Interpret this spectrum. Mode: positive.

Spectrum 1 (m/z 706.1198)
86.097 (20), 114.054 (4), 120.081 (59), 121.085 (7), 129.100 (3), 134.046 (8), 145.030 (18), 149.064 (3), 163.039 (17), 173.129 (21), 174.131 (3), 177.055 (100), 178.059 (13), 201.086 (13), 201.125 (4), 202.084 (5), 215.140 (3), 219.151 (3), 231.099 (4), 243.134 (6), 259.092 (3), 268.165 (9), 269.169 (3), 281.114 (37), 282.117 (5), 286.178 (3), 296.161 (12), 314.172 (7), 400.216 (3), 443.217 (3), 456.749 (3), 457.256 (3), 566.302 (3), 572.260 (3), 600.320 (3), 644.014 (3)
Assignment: Fragments with one fitting formula: 173.129 C8H17N2O2+, 120.081 C8H10N+, 86.097 C5H12N+. Possible markers: 120.081 (phenylalanine immonium), 86.097 (leucine or isoleucine immonium). Retention 286 s.

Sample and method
Source given for the study: food metagenome
Mass spectrometer: maXis
Preparation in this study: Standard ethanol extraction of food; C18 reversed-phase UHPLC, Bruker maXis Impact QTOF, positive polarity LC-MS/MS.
Method: C18 UHPLC, positive mode, maXis Impact
Material: Sweet_potato_baked_peel_eaten_fat_added_in_cooking
Extract: ethanol
Study: GFOP - Food - plate26 fruit/veg mixed
MassIVE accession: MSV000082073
